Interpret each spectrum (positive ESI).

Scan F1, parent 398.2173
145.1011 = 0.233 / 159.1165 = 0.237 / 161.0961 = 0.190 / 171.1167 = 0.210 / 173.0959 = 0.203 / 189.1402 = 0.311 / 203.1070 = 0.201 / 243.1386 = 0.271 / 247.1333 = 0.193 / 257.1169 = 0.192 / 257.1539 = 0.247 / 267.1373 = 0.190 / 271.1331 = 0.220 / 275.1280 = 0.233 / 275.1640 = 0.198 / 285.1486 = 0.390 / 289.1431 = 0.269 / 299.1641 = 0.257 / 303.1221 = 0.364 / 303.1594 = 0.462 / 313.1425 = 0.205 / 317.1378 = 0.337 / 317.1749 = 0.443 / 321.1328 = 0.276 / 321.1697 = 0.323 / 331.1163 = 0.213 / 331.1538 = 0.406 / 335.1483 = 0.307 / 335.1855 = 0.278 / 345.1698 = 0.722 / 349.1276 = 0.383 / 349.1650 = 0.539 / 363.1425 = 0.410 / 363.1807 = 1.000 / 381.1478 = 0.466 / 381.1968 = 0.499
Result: Fragments with one fitting formula: 171.1167 C13H15+, 159.1165 C12H15+, 145.1011 C11H13+. No formula scored well. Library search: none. RT 7.1 min.

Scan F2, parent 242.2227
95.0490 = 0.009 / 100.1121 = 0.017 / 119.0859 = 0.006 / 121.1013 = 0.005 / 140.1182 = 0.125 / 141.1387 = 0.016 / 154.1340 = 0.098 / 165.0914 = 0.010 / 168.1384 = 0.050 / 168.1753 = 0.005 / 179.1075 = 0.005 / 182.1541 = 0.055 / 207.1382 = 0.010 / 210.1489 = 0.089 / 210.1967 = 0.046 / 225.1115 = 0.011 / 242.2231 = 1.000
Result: Fragments with one fitting formula: 168.1384 C10H18NO+, 154.1340 C8H16N3+, 141.1387 C8H17N2+, 140.1182 C7H14N3+, 100.1121 C6H14N+. No formula scored well. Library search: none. RT 7.1 min.

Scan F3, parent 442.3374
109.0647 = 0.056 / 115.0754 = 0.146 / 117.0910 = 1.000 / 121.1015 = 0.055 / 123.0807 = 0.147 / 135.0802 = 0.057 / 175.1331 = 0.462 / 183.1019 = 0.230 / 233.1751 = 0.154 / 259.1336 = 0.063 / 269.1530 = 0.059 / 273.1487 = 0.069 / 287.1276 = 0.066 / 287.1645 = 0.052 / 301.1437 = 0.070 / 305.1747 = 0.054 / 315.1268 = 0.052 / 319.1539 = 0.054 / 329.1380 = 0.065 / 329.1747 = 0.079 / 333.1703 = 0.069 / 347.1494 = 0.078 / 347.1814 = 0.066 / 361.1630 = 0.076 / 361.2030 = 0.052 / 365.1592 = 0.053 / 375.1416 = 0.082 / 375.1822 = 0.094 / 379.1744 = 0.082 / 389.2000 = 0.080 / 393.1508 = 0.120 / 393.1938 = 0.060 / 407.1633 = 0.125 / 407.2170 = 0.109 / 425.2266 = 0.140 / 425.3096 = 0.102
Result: Fragments with one fitting formula: 123.0807 C8H11O+, 121.1015 C9H13+, 117.0910 C6H13O2+, 115.0754 C6H11O2+, 109.0647 C7H9O+. No formula scored well. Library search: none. RT 7.1 min.

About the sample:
Source given for the study: environmental samples
Mass spectrometer: Q Exactive
Preparation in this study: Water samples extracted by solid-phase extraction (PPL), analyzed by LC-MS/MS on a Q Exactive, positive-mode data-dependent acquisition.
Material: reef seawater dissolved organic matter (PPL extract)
Extract: solid-phase extraction (PPL)
Setting: coral reef, Moorea
Project: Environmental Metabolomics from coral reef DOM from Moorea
